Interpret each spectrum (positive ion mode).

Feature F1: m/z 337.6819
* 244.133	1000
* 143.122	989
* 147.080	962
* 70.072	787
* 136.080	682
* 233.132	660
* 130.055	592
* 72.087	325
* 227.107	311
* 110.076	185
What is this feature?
Formula: undetermined. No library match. Retention 2.9 min.

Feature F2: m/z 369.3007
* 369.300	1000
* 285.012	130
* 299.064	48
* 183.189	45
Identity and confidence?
Ion formula probably C22H41O4+. Retention 7.0 min.

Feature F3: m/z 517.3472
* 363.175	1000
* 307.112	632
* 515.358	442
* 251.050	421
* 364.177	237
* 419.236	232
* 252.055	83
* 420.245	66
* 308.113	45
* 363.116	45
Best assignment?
Likely formula C31H49O4P ([M+H]+, ion C31H50O4P+). Retention 7.8 min.

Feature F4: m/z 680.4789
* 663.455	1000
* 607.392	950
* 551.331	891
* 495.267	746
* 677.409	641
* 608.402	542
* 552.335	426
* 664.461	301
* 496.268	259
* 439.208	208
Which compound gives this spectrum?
Likely Tris(2,4-di-tert-butylphenyl)phosphate, CC(C)(C)c1ccc(OP(=O)(Oc2ccc(C(C)(C)C)cc2C(C)(C)C)Oc2ccc(C(C)(C)C)cc2C(C)(C)C)c(C(C)(C)C)c1 or a close isomer (C42H63O4P, [M+NH4]+). Likely class: Organic phosphoric acids and derivatives. Retention 7.9 min.
Peak assignments: m/z 495.267 C30H40O4P+; m/z 551.331 C34H48O4P+; m/z 607.392 C38H56O4P+ (loss of C4H11N); m/z 663.455 C42H64O4P+ (loss of NH3)
Chance of each structure for C42H63O4P [M+NH4]+: Tris(2,4-di-tert-butylphenyl)phosphate, CC(C)(C)c1ccc(OP(=O)(Oc2ccc(C(C)(C)C)cc2C(C)(C)C)Oc2ccc(C(C)(C)C)cc2C(C)(C)C)c(C(C)(C)C)c1, p=0.37; not listed, p=0.63

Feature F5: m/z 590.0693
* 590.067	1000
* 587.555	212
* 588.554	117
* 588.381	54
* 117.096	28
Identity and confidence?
Reads as inorganic or metal-containing ion. Retention 8.2 min.

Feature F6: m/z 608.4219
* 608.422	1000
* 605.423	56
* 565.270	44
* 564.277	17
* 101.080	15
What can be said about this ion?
Ion formula probably C36H60NNaO3P+. This ion alone may not settle the call. Retention 8.7 min.

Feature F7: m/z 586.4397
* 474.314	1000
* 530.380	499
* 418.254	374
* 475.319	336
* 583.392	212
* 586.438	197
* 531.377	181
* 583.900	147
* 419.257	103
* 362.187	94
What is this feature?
Likely formula C36H60NO3P ([M+H]+, ion C36H61NO3P+). Likely class: Benzene and substituted derivatives. Retention 8.7 min.
Peak assignments: m/z 362.187 C20H29NO3P+; m/z 474.314 C28H45NO3P+; m/z 530.380 C32H53NO3P+ (loss of C4H8); m/z 586.438 C36H61NO3P+ precursor
Chance of each structure for C36H60NO3P [M+H]+: CCCCN(CCCC)P(=O)(Oc1ccc(C(C)(C)C)cc1C(C)(C)C)Oc1ccc(C(C)(C)C)cc1C(C)(C)C (in silico), p=0.11; CC(C)(C)c1cc(C(C)(C)C)c(OP(N)(=O)Oc2c(C(C)(C)C)cc(C(C)(C)C)cc2C(C)(C)C)c(C(C)(C)C)c1 (in silico), p=0.03; not listed, p=0.86

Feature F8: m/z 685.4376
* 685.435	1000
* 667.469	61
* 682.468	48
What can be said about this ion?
Composition C42H63NaO4P+; not identified further. This ion alone may not settle the call. Retention 9.3 min.

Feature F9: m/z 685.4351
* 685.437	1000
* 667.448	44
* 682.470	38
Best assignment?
Composition C42H63NaO4P+; not identified further. This ion alone may not settle the call. Retention 9.4 min.

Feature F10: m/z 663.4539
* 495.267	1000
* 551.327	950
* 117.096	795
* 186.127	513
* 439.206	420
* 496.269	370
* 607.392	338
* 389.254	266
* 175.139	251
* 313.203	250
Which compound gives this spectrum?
[M+H]+ of C42H63O4P; a weak lead is Tris(2,4-di-tert-butylphenyl)phosphate, CC(C)(C)c1ccc(OP(=O)(Oc2ccc(C(C)(C)C)cc2C(C)(C)C)Oc2ccc(C(C)(C)C)cc2C(C)(C)C)c(C(C)(C)C)c1 or something close to it. Retention 9.4 min.

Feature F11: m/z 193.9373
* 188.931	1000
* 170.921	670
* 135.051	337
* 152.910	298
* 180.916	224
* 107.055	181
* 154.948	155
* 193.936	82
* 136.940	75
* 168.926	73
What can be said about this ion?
Reads as inorganic or metal-containing ion. Retention 10.0 min.

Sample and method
Sample origin: Staphylococcus aureus
MS platform: maXis
Preparation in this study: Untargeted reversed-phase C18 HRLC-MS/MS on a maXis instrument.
Study design: Untargeted metabolomics of Staphylococcus aureus grown in cation-adjusted Mueller-Hinton broth (CA-MHB) as part of an antimicrobial resistance metabolomics project.
Method: RP-C18 untargeted HRLC-MS/MS, maXis
Medium: CA-MHB
Project: UCSD U01 iARM Set01 COM01 CA-MHB Metabolomics Untargeted RP-C18
Keywords: UCSD U01
